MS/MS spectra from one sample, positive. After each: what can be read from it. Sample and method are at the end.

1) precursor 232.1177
41.0377	10	C3H5+
43.0177	19	C2H3O+
56.0500	13	C3H6N+
57.0686	13
67.0538	37	C5H7+
70.0631	9
71.0487	17	C4H7O+
83.0708	11
84.0435	8	C4H6NO+
85.0641	26	C5H9O+
87.0445	38	C4H7O2+
95.0481	52
102.0547	96	C4H8NO2+
113.0594	100	C6H9O2+
120.0672	13
128.0701	14	C6H10NO2+
131.0512	6
196.0961	6	C10H14NO3+ (loss of 2 H2O)
C10H18NO5+; most likely C10H17NO5 as [M+H]+. No structure assigned. Confidence 0.89. It comes off at 2.2 min.
Chance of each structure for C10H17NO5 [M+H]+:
CC(=CC(=O)N(O)CCCC(=O)O)CCO (in silico) (0.18)
not listed (0.82)

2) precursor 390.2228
84.0802	3
127.1231	6	C7H15N2+
200.0925	4
230.1521	2
241.1173	2
285.1423	7
354.2010	66	C17H28N3O5+ (loss of 2 H2O)
355.1880	12	C17H27N2O6+ (loss of H2O + NH3)
363.1587	2
372.2122	100	C17H30N3O6+ (loss of H2O)
390.2237	12	C17H32N3O7+ precursor
C17H32N3O7+; most likely C17H31N3O7 as [M+H]+. No structure assigned. Confidence 0.76. It comes off at 2.2 min.

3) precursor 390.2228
72.0805	2
84.0808	26	C5H10N+
100.0753	3
127.1214	3
132.0301	8	C4H6NO4+
144.0303	2
180.1157	2
200.0912	20	C9H14NO4+
211.1423	5
237.1204	3
240.1203	3
257.1500	2
285.1440	100	C13H21N2O5+
331.1534	2
354.2026	73	C17H28N3O5+ (loss of 2 H2O)
355.1852	68	C17H27N2O6+ (loss of H2O + NH3)
372.2136	12	C17H30N3O6+ (loss of H2O)
373.1948	3
C17H32N3O7+; most likely C17H31N3O7 as [M+H]+. No structure assigned. Confidence 0.71. It comes off at 2.2 min.

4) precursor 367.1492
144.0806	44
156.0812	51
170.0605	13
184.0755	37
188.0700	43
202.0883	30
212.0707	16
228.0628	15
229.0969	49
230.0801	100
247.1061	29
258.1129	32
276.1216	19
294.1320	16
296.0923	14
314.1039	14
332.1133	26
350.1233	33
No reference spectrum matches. Tentative formulas, best first: C17H23N2O7+, score 0.88. If C17H23N2O7+: fragment formulas: 350.1233 C17H20NO7+, 332.1133 C17H18NO6+, 314.1039 C17H16NO5+, 296.0923 C17H14NO4+, 294.1320 C15H20NO5+, 276.1216 C15H18NO4+, 258.1129 C15H16NO3+, 230.0801 C13H12NO3+, 229.0969 C13H13N2O2+, 188.0700 C11H10NO2+, 184.0755 C12H10NO+, 170.0605 C11H8NO+, 156.0812 C11H10N+, 144.0806 C10H10N+. Precursor loses NH3 to 350.1233, H2O + NH3 to 332.1133. It comes off at 2.2 min.

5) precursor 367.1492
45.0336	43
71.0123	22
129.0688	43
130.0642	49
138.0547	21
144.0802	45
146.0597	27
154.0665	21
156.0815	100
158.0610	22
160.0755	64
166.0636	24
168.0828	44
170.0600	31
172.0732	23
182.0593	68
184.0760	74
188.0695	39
Possibly a dimer of the ion at 184.0760. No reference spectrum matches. Formula: undetermined. Small ions: 156.0815 C11H10N+, 144.0802 C10H10N+, 71.0123 C3H3O2+, 45.0336 C2H5O+. It comes off at 2.2 min.

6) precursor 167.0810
67.0541	7	C5H7+
78.9861	3
84.9590	32
94.9630	7
106.9809	9
121.0775	57
122.8856	3
123.0923	97	C7H11N2+ (loss of CO2)
123.1164	2
139.0642	8
167.0814	100	C8H11N2O2+ precursor
C8H11N2O2+; most likely C8H10N2O2 as [M+H]+. No structure assigned. This scan alone may not settle the call. Confidence 0.89. It comes off at 2.2 min.

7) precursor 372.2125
41.0380	12	C3H5+
43.0181	16	C2H3O+
43.0542	45	C3H7+
44.0490	18	C2H6N+
55.0171	18	C3H3O+
58.0650	18	C3H8N+
69.0696	100	C5H9+
71.0125	37	C3H3O2+
71.0489	79	C4H7O+
84.0809	95	C5H10N+
86.0229	10	C3H4NO2+
86.0970	15	C5H12N+
89.0236	45	C3H5O3+
98.0594	9	C5H8NO+
100.0751	16	C5H10NO+
132.0296	41	C4H6NO4+
144.0285	20	C5H6NO4+
200.0907	35	C9H14NO4+
Tentatively CNC(=O)C(CC(C)C)NC(=O)C(CC(C)C)NC(=O)C1OC1C(=O)O or a related isomer (C17H29N3O6, [M+H]+). Class: Carboxylic acids and derivatives. Confidence 0.51. It comes off at 2.3 min.
Chance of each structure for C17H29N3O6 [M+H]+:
CNC(=O)C(CC(C)C)NC(=O)C(CC(C)C)NC(=O)C1OC1C(=O)O (0.18)
CC(C)CC(NC(=O)C1OC1C(=O)O)C(=O)NCCCN1CCOCC1 (in silico) (0.06)
not listed (0.76)

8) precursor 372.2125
84.0800	5	C5H10N+
127.1226	4	C7H15N2+
200.0929	2
285.1420	11
354.2012	64	C17H28N3O5+ (loss of H2O)
355.1856	19	C17H27N2O6+ (loss of NH3)
372.2117	100	C17H30N3O6+ precursor
Tentative composition C17H30N3O6+. Confidence 0.50. It comes off at 2.3 min.

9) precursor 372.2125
43.0172	39	C2H3O+
43.0539	39	C3H7+
55.0166	14
58.0647	36	C3H8N+
69.0691	94	C5H9+
71.0123	74	C3H3O2+
71.0487	57	C4H7O+
84.0806	100	C5H10N+
86.0226	20
86.0611	11	C4H8NO+
86.0963	13	C5H12N+
88.0379	13
89.0230	36	C3H5O3+
132.0294	46	C4H6NO4+
144.0291	35	C5H6NO4+
158.0435	21
172.0942	12
200.0908	32	C9H14NO4+
Tentatively CNC(=O)C(CC(C)C)NC(=O)C(CC(C)C)NC(=O)C1OC1C(=O)O or a related isomer (C17H29N3O6, [M+H]+). Class: Carboxylic acids and derivatives. Confidence 0.50. It comes off at 2.3 min.
Chance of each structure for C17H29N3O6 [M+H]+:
CNC(=O)C(CC(C)C)NC(=O)C(CC(C)C)NC(=O)C1OC1C(=O)O (0.18)
CC(C)CC(NC(=O)C1OC1C(=O)O)C(=O)NCCCN1CCOCC1 (in silico) (0.06)
not listed (0.76)

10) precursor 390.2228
84.0805	5	C5H10N+
166.8752	2
192.0278	4
200.0947	4
225.0942	3
285.1452	6	C13H21N2O5+
293.0190	4
350.1445	2
354.2012	53	C17H28N3O5+ (loss of 2 H2O)
354.6987	2
355.1859	18	C17H27N2O6+ (loss of H2O + NH3)
372.1755	4
372.2126	100	C17H30N3O6+ (loss of H2O)
373.2177	3
375.6932	3
390.2223	9	C17H32N3O7+ precursor
C17H32N3O7+; most likely C17H31N3O7 as [M+H]+. No structure assigned. Confidence 0.74. It comes off at 2.3 min.

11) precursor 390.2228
44.0492	30	C2H6N+
69.0701	96	C5H9+
71.0119	49	C3H3O2+
71.0496	95	C4H7O+
72.0528	19
84.0806	96	C5H10N+
86.0609	46	C4H8NO+
86.0967	67	C5H12N+
88.0381	19
89.0236	33	C3H5O3+
100.0752	20	C5H10NO+
103.0533	28	C8H7+
132.0301	72	C4H6NO4+
144.0301	29	C5H6NO4+
161.0602	19	C10H9O2+
176.0679	31
182.1206	18
200.0913	100	C9H14NO4+
Tentative composition C17H32N3O7+. Confidence 0.56. It comes off at 2.3 min.

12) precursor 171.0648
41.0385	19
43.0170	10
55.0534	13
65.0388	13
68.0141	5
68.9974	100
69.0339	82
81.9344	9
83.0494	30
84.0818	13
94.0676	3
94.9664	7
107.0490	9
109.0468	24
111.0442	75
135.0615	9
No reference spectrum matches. Formula: undetermined. Precursor loses C2H4O2 to 111.0442. Small ions: 69.0339 C4H5O+, 65.0388 C5H5+, 55.0534 C4H7+, 43.0170 C2H3O+, 41.0385 C3H5+. It comes off at 2.3 min.

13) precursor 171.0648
41.0377	47	C3H5+
43.0179	6	C2H3O+
43.0523	7
53.9402	8
54.0419	10
55.0533	4	C4H7+
64.0262	7
65.9396	4
67.0161	3
68.0131	10
68.9971	100	C3HO2+
69.0329	20	C4H5O+
84.0800	5
C8H11O4+; most likely C8H10O4 as [M+H]+. No structure assigned. Confidence 0.90. It comes off at 2.3 min.
Chance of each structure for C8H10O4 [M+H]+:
methyl 4-cyclopropyl-2,4-dioxobutanoate, COC(=O)C(=O)CC(=O)C1CC1 (0.07)
methyl 2-hydroxy-4-oxocyclohex-2-ene-1-carboxylate, COC(=O)C1CCC(=O)C=C1O (0.05)
methyl 2,6-dioxocyclohexane-1-carboxylate, COC(=O)C1C(=O)CCCC1=O (0.03)
not listed (0.85)

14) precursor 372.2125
84.0819	3
116.0675	5
126.1259	4
127.1236	5	C7H15N2+
200.0941	11	C12H12N2O+•
215.1369	5
246.1534	5
285.1461	11	C13H21N2O5+ (loss of C4H9NO)
286.1500	10
292.1563	3
312.1961	7
312.9802	15
330.9949	7
338.1230	4
354.1527	4
354.2016	100	C17H28N3O5+ (loss of H2O)
355.1854	26	C17H27N2O6+ (loss of NH3)
372.2130	95	C17H30N3O6+ precursor
Tentative composition C17H30N3O6+. Confidence 0.50. It comes off at 2.4 min.

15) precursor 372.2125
71.0502	7	C4H7O+
72.0818	12	C4H10N+
84.0812	67	C5H10N+
120.0103	12
169.1332	9	C9H17N2O+
172.0946	11
173.0935	8	C7H13N2O3+
200.0929	31	C9H14NO4+
223.0663	11
229.1570	10	C14H19N3+•
237.1254	9
259.8268	13
285.1446	100	C13H21N2O5+ (loss of C4H9NO)
312.9784	16
318.1236	17
330.9864	12
354.2037	25	C17H28N3O5+ (loss of H2O)
355.1877	83	C17H27N2O6+ (loss of NH3)
C17H30N3O6+; most likely C17H29N3O6 as [M+H]+. No structure assigned. Class: Carboxylic acids and derivatives. Confidence 0.84. It comes off at 2.4 min.

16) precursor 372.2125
43.0162	38
55.0168	32
69.0704	39	C5H9+
71.0127	34	C3H3O2+
71.0489	51	C4H7O+
84.0799	100	C5H10N+
85.0831	19
86.0602	26	C4H8NO+
89.0226	44	C3H5O3+
108.0814	20	C7H10N+
132.0304	21	C4H6NO4+
138.1278	24	C9H16N+
146.0673	25
150.0654	20	C7H8N3O+
151.0240	20	C4H7O6+
174.0726	20
256.9882	22
273.1124	21
C17H30N3O6+; most likely C17H29N3O6 as [M+H]+. No structure assigned. Class: Carboxylic acids and derivatives. This scan alone may not settle the call. Confidence 0.85. It comes off at 2.4 min.

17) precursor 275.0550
120.0669	12
128.1050	10
129.0663	8
137.0261	9
173.0580	11
175.0771	8
191.0701	22	C11H11O3+ (loss of C3O3)
201.0544	18	C12H9O3+ (loss of C2H2O3)
202.0890	7
219.0649	53	C12H11O4+ (loss of C2O2)
229.1202	8
231.0652	8	C13H11O4+ (loss of CO2)
231.1125	7
232.0613	5
247.0604	40	C13H11O5+ (loss of CO)
257.0438	30	C14H9O5+ (loss of H2O)
257.1469	6
275.0547	100	C14H11O6+ precursor
The ion is C14H11O6+. This scan alone may not settle the call. Confidence 0.97. It comes off at 2.4 min.
Chance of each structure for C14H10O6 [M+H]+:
3,4,8,9-tetrahydroxy-1-methylbenzo[c]chromen-6-one, Cc1cc(O)c(O)c2oc(=O)c3cc(O)c(O)cc3c12 (0.10)
3,7-dihydroxy-9-methoxy-4aH-benzo[c]chromene-2,6-dione, COc1cc(O)c2c(c1)C1=CC(=O)C(O)=CC1OC2=O (0.03)
not listed (0.87)

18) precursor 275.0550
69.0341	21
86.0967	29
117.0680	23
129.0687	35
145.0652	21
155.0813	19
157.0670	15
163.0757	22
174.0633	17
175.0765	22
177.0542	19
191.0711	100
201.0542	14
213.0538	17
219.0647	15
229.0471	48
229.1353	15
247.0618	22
Reads as metal adduct ion. Confidence 0.63. It comes off at 2.4 min.

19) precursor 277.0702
69.0343	17	C4H5O+
77.0385	30	C6H5+
79.0539	48	C6H7+
91.0538	75	C7H7+
107.0494	26	C7H7O+
115.0538	47	C9H7+
117.0705	16	C9H9+
119.0851	47
123.0428	18
127.0542	38	C10H7+
128.0617	100	C10H8+•
129.0694	100	C10H9+
135.0433	38	C8H7O2+
147.0792	34
157.0641	33	C11H9O+
175.0760	60	C11H11O2+
185.0579	30
191.0332	51	C10H7O4+ (loss of C4H6O2)
C14H13O6+; most likely C14H12O6 as [M+H]+. No structure assigned. Confidence 0.77. It comes off at 2.4 min.

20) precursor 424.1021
134.0593	3
322.1042	2
334.1089	2
350.1013	11	C20H16NO5+ (loss of C2H2O3)
362.1013	6	C21H16NO5+ (loss of CH2O3)
378.0952	18	C21H16NO6+ (loss of CH2O2)
406.0914	100	C22H16NO7+ (loss of H2O)
424.1035	15	C22H18NO8+ precursor
C22H18NO8+; most likely C22H17NO8 as [M+H]+. No structure assigned. Confidence 0.85. It comes off at 2.4 min.

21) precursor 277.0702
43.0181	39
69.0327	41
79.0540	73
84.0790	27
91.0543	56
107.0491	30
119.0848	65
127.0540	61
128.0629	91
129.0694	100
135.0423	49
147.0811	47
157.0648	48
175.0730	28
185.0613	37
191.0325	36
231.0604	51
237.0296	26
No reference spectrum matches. Formula: undetermined. Small ions: 129.0694 C10H9+, 127.0540 C10H7+, 91.0543 C7H7+, 79.0540 C6H7+, 43.0181 C2H3O+. Possible markers: 91.0543 (benzyl or tropylium). It comes off at 2.4 min.

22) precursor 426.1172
70.0642	2	C4H8N+
72.0443	3	C3H6NO+
134.0595	2	C8H8NO+
166.1138	3
215.0811	3
279.3143	3
306.1514	3
313.1370	3
352.1203	3	C20H18NO5+ (loss of C2H2O3)
364.1122	2
370.1281	5	C20H20NO6+ (loss of C2O2)
378.1223	2
380.1109	7	C21H18NO6+ (loss of CH2O2)
382.1251	7
390.1798	3
398.1256	12	C21H20NO7+ (loss of CO)
408.1072	44	C22H18NO7+ (loss of H2O)
426.1176	100	C22H20NO8+ precursor
Tentative composition C22H20NO8+. Confidence 0.76. It comes off at 2.4 min.

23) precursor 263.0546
41.0387	4
43.0178	100	C2H3O+
55.0176	14	C3H3O+
65.0383	5	C5H5+
67.0539	20	C5H7+
68.9969	5	C3HO2+
77.0387	11	C6H5+
79.0536	4	C6H7+
85.0274	29
91.0538	37	C7H7+
95.0481	23
103.0536	5	C8H7+
115.0535	4	C9H7+
121.0273	9
123.0435	69	C7H7O2+
131.0500	4	C9H7O+
149.0217	4
151.0402	11	C8H7O3+
Tentative composition C13H11O6+. Confidence 0.71. It comes off at 2.5 min.
Chance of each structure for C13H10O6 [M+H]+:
CC1=CC(=O)C(=Cc2c(O)cc(C)oc2=O)C(=O)O1 (0.30)
not listed (0.70)

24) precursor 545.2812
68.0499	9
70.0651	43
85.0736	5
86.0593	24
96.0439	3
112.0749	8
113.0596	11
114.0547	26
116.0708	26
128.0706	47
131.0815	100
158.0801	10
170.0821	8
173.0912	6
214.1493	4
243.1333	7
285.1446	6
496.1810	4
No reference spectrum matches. Formula: undetermined. Small ions: 170.0821 C8H12NO3+, 131.0815 C5H11N2O2+, 116.0708 C5H10NO2+, 114.0547 C5H8NO2+, 86.0593 C4H8NO+, 70.0651 C4H8N+, 68.0499 C4H6N+. Possible markers: 70.0651 (proline immonium). It comes off at 2.5 min.

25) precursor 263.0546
43.0176	100	C2H3O+
44.0492	6
51.0212	5
65.0388	11	C5H5+
67.0536	11	C5H7+
77.0385	19	C6H5+
79.0538	5	C6H7+
85.0288	48	C4H5O2+
91.0548	12	C7H7+
93.0331	15	C6H5O+
95.0483	45	C6H7O+
103.0530	6
105.0703	4
115.0526	5
123.0442	59	C7H7O2+
129.0727	9
147.0449	8	C9H7O2+
151.0397	12	C8H7O3+
Tentative composition C13H11O6+. Confidence 0.71. It comes off at 2.5 min.
Chance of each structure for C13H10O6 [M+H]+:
CC1=CC(=O)C(=Cc2c(O)cc(C)oc2=O)C(=O)O1 (0.30)
not listed (0.70)

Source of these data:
Organism: Penicillium atrosanguineum
MS platform: 6545 Q-TOF LC/MS
Preparation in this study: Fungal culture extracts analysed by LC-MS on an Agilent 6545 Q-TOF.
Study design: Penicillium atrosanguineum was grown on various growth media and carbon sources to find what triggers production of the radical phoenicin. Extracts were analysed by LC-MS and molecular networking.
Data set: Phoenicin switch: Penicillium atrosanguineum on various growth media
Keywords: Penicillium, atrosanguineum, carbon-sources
